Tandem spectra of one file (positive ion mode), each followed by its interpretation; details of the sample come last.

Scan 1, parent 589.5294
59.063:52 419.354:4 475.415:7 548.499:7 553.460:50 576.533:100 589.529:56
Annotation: Ion formula C37H69N2O3+; adduct and structure open. Another ion of the same compound would help confirm this. Some main peaks are unassigned, so the spectrum may be mixed. RT = 8.2 min

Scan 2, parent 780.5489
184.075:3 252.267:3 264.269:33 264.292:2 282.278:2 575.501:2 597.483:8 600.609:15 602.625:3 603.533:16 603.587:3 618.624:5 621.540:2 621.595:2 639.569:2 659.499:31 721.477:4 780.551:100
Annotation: Tentative composition C44H79NO8P+. This scan alone may not settle the call. Estimated probability 0.72. RT = 8.2 min.
Peaks:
  780.551 = precursor
  721.477 = C41H70O8P+ loss of C3H9N
  659.499 = C37H72O7P+
  639.569 = C43H75O3+
  603.533 = C39H71O4+
  600.609 = C41H78NO+
  575.501 = C37H67O4+
  282.278 = C18H36NO+
  264.269 = C18H34N+
  252.267 = C17H34N+
  184.075 = C12H10NO+

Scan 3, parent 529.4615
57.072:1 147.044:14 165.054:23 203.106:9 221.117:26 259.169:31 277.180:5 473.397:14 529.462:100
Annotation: [M+H]+ of C35H60O3; a weak lead is CCCCCCCCCCCCCCCCCCOC(=O)C=Cc1cc(C(C)(C)C)c(O)c(C(C)(C)C)c1 or something close to it. Estimated probability 0.67. RT = 8.4 min.
Ranked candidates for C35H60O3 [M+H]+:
  CCCCCCCCCCCCCCCCCCOC(=O)C=Cc1cc(C(C)(C)C)c(O)c(C(C)(C)C)c1, p=67%
  other, p=33%
Peaks:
  529.462 = precursor
  473.397 = C31H53O3+ loss of C4H8
  277.180 = C17H25O3+
  259.169 = C17H23O2+
  221.117 = C13H17O3+
  203.106 = C13H15O2+
  165.054 = C9H9O3+
  147.044 = C9H7O2+

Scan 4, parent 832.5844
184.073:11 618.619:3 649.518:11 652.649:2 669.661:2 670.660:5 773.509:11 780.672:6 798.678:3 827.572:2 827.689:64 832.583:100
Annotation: Tentative composition C46H84NNaO8P+. RT = 8.2 min

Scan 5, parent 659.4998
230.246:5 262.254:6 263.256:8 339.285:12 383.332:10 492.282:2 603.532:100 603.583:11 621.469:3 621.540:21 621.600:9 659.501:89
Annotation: Tentative composition C39H72KO5+. RT = 8.1 min.
Peaks:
  659.501 = precursor
  603.532 = C39H71O4+ loss of HKO

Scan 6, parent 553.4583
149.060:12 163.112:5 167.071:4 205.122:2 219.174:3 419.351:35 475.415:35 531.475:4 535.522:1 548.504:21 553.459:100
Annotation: Likely Irganox 1076, CCCCCCCCCCCCCCCCCCOC(=O)CCc1cc(C(C)(C)C)c(O)c(C(C)(C)C)c1 or a close isomer (C35H62O3, [M+Na]+). Class: Fatty Acyls. Another ion of the same compound would help confirm this. Estimated probability 0.72. RT = 8.2 min.
Peaks:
  553.459 = precursor
  219.174 = C15H23O+
  167.071 = C9H11O3+
  163.112 = C11H15O+
  149.060 = C9H9O2+

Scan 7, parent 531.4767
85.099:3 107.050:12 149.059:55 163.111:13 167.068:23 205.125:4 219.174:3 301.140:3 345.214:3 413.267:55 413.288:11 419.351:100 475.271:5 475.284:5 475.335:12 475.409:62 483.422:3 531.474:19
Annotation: Tentative composition C35H63O3+. This scan alone may not settle the call. RT = 8.2 min

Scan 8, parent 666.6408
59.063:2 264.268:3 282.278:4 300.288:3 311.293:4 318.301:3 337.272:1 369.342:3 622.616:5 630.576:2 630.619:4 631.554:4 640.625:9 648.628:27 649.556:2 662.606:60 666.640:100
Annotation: Ion formula C42H84NO4+; adduct and structure open. RT = 8.3 min

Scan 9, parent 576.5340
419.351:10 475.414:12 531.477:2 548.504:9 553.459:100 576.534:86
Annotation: Tentative composition C37H70NO3+. This scan alone may not settle the call. RT = 8.2 min

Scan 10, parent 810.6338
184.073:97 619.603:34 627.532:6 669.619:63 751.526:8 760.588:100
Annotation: Tentative composition C47H89NO7P+. Class: Glycerophospholipids. This scan alone may not settle the call. Estimated probability 0.89. RT = 8.4 min.
Peaks:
  669.619 = C45H81O3+
  627.532 = C41H71O4+
  619.603 = C41H79O3+
  184.073 = C5H15NO4P+

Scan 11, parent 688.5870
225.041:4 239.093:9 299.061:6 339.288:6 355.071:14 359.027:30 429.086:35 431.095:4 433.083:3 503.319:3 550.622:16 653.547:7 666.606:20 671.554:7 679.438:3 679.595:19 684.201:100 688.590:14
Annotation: Likely siloxane background ion. Estimated probability 0.95. RT = 8.1 min

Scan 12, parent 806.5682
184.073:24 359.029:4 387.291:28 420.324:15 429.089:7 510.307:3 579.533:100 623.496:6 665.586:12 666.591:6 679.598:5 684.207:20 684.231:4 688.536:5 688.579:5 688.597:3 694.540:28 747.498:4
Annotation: Probably PC 38:6, C46H80NO8P, as [M+H]+. Estimated probability 0.74. RT = 8.1 min.
Peaks:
  747.498 = C43H72O8P+ loss of C3H9N
  688.579 = C43H79NO3P+
  688.536 = C45H70NO4+
  665.586 = C45H77O3+
  579.533 = C37H71O4+
  387.291 = C25H39O3+
  184.073 = C5H15NO4P+

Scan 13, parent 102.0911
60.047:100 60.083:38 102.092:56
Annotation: Tentative composition C5H12NO+. RT = 8.3 min

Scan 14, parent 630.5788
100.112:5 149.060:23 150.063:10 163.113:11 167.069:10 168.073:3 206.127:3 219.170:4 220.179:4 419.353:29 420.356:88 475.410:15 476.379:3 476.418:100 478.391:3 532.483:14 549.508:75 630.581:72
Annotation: Likely formula C39H77NO3 ([M+Na]+, ion C39H77NNaO3+). This scan alone may not settle the call. Estimated probability 0.89. RT = 8.3 min.
Peaks:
  630.581 = precursor
  475.410 = C29H56NaO3+
  419.353 = C25H48NaO3+
  167.069 = C7H12NaO3+
  163.113 = C11H15O+
  100.112 = C6H14N+

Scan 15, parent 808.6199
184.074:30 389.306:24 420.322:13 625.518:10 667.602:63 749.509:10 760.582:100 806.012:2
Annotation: Tentative composition C47H87NO7P+. Estimated probability 0.64. RT = 8.2 min.
Peaks:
  760.582 = C46H81O6P+•
  667.602 = C45H79O3+
  420.322 = C22H47NO4P+
  389.306 = C25H41O3+
  184.074 = C5H15NO4P+

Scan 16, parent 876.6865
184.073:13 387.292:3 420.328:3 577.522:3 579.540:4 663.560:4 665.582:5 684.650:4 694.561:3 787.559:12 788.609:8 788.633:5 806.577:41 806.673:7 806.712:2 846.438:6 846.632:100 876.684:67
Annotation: Tentatively the lipid PC O-44:6 (C52H94NO7P, [M+H]+). This scan alone may not settle the call. Estimated probability 0.67. RT = 8.1 min.
Peaks:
  876.684 = precursor
  846.632 = C50H89NO7P+ loss of C2H6
  788.633 = C48H87NO5P+ loss of C4H8O2
  788.609 = C51H83NO3P+ loss of CH12O4
  184.073 = C5H15NO4P+

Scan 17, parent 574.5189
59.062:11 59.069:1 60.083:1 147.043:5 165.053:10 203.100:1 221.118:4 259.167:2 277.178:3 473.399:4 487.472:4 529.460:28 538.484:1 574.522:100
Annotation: Likely formula C37H64O3 ([M+NH4]+, ion C37H68NO3+). Estimated probability 0.79. RT = 8.4 min.
Ranked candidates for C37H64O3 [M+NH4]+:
  CCCCCCCCCCCCCCCCCCCCOC(=O)C=Cc1cc(C(C)(C)C)c(O)c(C(C)(C)C)c1 (in silico), p=20%
  other, p=80%
Peaks:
  574.522 = precursor
  529.460 = C35H61O3+ loss of C2H7N
  487.472 = C33H61NO+•
  473.399 = C31H53O3+
  277.178 = C17H25O3+
  221.118 = C13H17O3+
  147.043 = C9H7O2+

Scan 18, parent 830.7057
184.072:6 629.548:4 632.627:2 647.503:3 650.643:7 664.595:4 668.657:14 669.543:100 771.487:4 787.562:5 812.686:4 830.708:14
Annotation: Tentative composition C48H96NO9+. This scan alone may not settle the call. RT = 8.2 min

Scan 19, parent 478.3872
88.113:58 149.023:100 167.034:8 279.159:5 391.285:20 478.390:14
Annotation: Tentative composition C29H52NO4+. This scan alone may not settle the call. Estimated probability 0.63. RT = 8.3 min.
Peaks:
  478.390 = precursor
  391.285 = C24H39O4+ loss of C5H13N
  279.159 = C16H23O4+
  167.034 = C8H7O4+
  149.023 = C8H5O3+
  88.113 = C5H14N+

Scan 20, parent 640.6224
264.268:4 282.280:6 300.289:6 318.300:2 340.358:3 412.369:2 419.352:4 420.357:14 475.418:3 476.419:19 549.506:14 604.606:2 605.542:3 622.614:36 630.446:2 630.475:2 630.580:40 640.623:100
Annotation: Ion formula C40H82NO4+; adduct and structure open. This scan alone may not settle the call. RT = 8.3 min

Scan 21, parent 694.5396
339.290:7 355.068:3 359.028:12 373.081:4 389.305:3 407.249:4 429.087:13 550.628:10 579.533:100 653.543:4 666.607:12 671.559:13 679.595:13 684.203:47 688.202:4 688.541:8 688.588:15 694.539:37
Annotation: Ion formula C37H77NO8P+; adduct and structure open. RT = 8.1 min

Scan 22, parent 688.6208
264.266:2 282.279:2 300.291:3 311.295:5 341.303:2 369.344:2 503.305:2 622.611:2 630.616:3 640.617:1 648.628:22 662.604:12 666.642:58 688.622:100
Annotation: Ion formula C42H83NNaO4+; adduct and structure open. Another ion of the same compound would help confirm this. RT = 8.3 min

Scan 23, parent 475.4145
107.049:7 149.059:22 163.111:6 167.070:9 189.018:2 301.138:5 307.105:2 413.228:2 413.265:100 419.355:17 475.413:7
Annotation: Tentative composition C31H55O3+. Some main peaks are unassigned, so the spectrum may be mixed. RT = 8.2 min

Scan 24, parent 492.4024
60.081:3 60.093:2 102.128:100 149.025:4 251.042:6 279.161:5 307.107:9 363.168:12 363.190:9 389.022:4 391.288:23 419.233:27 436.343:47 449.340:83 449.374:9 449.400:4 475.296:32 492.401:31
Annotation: Tentative composition C30H54NO4+. This scan alone may not settle the call. RT = 8.4 min

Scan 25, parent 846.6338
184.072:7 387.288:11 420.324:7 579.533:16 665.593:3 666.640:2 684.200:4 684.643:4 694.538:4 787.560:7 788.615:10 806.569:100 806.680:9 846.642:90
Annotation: Tentative composition C48H90NNaO7P+. This scan alone may not settle the call. RT = 8.1 min

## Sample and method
Species: Mus musculus
Time: 10 months
Material: plasma
Treatment: maternal Western high-fat diet, no BPA
Title: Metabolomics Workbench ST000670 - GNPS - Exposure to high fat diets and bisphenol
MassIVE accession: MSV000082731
